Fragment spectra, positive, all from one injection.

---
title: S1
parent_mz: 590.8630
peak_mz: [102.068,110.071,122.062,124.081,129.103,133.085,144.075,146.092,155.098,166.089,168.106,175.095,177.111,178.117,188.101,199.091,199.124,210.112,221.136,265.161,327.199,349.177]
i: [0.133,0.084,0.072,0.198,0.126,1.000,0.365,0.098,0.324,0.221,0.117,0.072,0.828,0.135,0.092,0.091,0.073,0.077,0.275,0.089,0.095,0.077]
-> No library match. No formula scored well. By mass alone: 144.075 C5H10N3O2+. Eluted at 5.0 min.

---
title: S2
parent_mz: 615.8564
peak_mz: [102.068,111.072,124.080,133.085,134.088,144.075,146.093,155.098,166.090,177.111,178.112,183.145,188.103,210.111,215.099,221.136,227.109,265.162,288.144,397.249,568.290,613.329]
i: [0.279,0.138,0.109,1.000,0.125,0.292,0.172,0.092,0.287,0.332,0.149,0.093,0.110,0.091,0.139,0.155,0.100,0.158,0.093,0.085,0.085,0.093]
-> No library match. No formula scored well. By mass alone: 144.075 C5H10N3O2+. Eluted at 5.1 min.

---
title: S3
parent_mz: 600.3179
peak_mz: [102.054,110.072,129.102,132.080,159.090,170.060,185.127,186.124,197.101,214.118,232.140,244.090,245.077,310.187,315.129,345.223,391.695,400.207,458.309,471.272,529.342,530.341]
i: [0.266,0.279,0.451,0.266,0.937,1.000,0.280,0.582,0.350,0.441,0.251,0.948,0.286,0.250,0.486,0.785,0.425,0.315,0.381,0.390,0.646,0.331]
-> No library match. No formula scored well. Mass differences fit C5H7NO3 to 471.272. By mass alone: 132.080 C9H10N+, 102.054 C4H8NO2+. Eluted at 4.6 min.

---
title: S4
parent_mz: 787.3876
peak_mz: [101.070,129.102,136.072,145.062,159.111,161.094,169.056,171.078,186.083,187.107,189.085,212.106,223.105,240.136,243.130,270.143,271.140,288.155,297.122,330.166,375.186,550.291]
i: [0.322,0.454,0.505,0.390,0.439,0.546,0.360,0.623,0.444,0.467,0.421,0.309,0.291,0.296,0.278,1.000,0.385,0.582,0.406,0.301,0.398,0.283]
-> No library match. No formula scored well. By mass alone: 101.070 C4H9N2O+. Eluted at 4.5 min.

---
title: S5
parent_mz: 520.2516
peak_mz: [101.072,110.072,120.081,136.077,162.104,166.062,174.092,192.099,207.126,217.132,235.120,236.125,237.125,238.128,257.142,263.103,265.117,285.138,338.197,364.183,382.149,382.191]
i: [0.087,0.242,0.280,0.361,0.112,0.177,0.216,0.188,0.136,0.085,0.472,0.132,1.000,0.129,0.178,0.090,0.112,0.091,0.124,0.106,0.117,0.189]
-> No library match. No formula scored well. By mass alone: 120.081 C8H10N+. Commonly read as 120.081 (phenylalanine immonium), though other structures fit. Eluted at 5.1 min.

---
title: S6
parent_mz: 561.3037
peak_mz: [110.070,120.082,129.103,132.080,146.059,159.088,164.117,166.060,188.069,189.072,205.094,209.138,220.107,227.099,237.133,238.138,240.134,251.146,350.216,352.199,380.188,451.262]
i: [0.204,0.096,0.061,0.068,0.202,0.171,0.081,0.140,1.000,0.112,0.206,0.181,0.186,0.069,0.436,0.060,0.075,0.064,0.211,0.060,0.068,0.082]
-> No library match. No formula scored well. By mass alone: 120.082 C8H10N+. Eluted at 4.6 min.

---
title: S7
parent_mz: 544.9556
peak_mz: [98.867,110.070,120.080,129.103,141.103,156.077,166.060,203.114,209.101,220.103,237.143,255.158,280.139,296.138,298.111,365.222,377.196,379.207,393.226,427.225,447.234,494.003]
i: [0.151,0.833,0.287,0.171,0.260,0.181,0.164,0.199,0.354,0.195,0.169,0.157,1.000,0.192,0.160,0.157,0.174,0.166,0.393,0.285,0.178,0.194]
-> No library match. No formula scored well. By mass alone: 141.103 C7H13N2O+. Eluted at 4.4 min.

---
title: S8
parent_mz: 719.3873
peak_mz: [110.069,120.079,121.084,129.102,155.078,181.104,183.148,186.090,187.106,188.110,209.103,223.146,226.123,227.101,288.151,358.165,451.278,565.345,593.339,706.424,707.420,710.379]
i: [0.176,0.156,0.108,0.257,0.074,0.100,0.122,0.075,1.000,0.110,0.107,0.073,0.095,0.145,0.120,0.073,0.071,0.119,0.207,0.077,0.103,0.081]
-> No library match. No formula scored well. By mass alone: 121.084 C5H13O3+. Eluted at 4.6 min.

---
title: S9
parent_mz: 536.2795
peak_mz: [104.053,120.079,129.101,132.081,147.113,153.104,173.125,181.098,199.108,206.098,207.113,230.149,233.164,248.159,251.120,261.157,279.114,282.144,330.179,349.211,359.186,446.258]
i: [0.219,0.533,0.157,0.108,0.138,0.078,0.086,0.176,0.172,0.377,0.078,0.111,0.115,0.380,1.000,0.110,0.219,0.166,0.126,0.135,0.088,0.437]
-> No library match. No formula scored well. By mass alone: 132.081 C9H10N+. Eluted at 4.7 min.

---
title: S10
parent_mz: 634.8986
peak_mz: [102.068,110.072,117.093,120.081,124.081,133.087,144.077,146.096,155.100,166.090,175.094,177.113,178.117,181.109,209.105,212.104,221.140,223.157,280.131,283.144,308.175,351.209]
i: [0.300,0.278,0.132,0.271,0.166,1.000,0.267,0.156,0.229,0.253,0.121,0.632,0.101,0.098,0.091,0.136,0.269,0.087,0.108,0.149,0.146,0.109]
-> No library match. No formula scored well. By mass alone: 146.096 C10H12N+, 120.081 C8H10N+. Commonly read as 120.081 (phenylalanine immonium), though other structures fit. Eluted at 5.1 min.

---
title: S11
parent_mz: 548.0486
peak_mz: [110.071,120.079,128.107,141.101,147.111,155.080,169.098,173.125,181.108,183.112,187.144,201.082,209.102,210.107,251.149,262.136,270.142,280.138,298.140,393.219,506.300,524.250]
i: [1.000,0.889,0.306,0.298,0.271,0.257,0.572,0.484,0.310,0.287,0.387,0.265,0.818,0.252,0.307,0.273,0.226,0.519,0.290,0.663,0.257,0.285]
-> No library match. No formula scored well. By mass alone: 147.111 C6H15N2O2+. Eluted at 4.5 min.

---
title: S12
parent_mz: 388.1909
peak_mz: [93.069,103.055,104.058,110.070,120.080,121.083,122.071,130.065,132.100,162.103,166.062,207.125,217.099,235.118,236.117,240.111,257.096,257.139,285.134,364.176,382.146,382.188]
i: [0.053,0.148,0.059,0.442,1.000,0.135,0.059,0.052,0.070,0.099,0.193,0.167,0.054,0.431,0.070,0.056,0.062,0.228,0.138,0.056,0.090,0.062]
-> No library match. No formula scored well. By mass alone: 130.065 C9H8N+. Eluted at 4.8 min.

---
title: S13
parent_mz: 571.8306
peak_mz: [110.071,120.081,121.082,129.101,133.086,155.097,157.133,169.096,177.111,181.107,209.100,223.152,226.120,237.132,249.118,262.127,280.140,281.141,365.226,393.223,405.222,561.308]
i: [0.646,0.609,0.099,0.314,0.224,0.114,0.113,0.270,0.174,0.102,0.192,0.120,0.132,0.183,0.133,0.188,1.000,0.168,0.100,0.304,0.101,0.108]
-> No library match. No formula scored well. By mass alone: 120.081 C8H10N+. Commonly read as 120.081 (phenylalanine immonium), though other structures fit. Eluted at 5.0 min.

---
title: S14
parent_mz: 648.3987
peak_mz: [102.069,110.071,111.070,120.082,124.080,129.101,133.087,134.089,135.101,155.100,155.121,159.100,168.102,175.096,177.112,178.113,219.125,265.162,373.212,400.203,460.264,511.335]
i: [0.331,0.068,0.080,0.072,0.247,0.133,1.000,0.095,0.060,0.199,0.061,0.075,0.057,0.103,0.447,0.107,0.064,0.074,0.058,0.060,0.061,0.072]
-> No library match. No formula scored well. By mass alone: 135.101 C6H15O3+. Eluted at 5.2 min.

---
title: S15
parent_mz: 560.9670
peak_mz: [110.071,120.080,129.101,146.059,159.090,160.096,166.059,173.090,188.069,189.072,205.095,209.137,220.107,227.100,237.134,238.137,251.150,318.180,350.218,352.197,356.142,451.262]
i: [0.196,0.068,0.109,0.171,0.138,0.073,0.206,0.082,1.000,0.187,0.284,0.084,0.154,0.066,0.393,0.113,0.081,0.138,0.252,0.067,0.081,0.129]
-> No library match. No formula scored well. Eluted at 4.6 min.

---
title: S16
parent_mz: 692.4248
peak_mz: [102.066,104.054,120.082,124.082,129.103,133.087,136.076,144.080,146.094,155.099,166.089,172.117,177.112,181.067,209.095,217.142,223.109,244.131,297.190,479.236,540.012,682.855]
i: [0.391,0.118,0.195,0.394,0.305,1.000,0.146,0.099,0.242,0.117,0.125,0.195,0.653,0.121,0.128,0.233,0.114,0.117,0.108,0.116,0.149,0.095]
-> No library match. No formula scored well. By mass alone: 172.117 C6H14N5O+, 136.076 C8H10NO+. Eluted at 5.2 min.

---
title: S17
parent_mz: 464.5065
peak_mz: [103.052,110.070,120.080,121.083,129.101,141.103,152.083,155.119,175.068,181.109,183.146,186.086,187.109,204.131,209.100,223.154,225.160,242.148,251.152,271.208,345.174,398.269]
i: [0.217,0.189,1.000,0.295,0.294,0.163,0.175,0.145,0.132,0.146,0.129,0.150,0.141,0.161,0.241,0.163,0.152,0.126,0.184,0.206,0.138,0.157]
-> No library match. No formula scored well. By mass alone: 141.103 C7H13N2O+. Eluted at 4.6 min.

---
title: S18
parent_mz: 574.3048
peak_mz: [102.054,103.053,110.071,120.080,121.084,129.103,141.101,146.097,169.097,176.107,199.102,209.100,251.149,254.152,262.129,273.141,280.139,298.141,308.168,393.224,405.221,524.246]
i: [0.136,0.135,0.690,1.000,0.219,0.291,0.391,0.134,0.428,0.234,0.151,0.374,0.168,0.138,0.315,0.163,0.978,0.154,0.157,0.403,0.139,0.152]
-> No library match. No formula scored well. By mass alone: 146.097 C10H12N+, 120.080 C8H10N+, 102.054 C4H8NO2+. Commonly read as 120.080 (phenylalanine immonium), though other structures fit. Eluted at 5.0 min.

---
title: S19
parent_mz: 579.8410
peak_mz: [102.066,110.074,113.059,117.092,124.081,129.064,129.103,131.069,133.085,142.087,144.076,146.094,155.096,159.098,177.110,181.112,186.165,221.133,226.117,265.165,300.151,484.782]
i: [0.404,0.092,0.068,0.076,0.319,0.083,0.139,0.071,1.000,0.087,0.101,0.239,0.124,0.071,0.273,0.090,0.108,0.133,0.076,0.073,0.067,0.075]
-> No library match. No formula scored well. By mass alone: 142.087 C7H12NO2+. Eluted at 5.0 min.

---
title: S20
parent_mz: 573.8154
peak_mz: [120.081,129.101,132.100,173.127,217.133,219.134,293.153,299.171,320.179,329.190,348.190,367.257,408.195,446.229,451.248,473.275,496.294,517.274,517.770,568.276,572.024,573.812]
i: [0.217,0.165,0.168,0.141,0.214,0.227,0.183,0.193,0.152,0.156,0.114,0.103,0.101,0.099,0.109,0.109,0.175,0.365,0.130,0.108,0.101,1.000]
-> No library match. No formula scored well. By mass alone: 120.081 C8H10N+. Commonly read as 120.081 (phenylalanine immonium), though other structures fit. Eluted at 4.4 min.

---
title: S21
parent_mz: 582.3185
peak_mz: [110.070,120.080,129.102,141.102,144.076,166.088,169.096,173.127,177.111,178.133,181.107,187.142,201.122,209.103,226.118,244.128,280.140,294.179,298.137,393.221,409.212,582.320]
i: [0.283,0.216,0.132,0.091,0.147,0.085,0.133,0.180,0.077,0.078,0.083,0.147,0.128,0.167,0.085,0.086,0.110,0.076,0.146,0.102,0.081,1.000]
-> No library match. No formula scored well. By mass alone: 120.080 C8H10N+. Commonly read as 120.080 (phenylalanine immonium), though other structures fit. Eluted at 4.9 min.

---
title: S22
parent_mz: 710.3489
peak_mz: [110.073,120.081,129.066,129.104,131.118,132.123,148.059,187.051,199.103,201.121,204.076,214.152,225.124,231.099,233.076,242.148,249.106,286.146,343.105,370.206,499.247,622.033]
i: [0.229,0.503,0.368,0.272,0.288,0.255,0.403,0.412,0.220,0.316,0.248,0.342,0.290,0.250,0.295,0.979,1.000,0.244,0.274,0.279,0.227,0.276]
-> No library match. No formula scored well. By mass alone: 131.118 C6H15N2O+, 120.081 C8H10N+. Commonly read as 120.081 (phenylalanine immonium), though other structures fit. Eluted at 4.4 min.

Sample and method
Organism or sample type: Homo sapiens
Instrument: maXis
Sample: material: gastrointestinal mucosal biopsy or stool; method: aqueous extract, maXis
Project: Human dataset
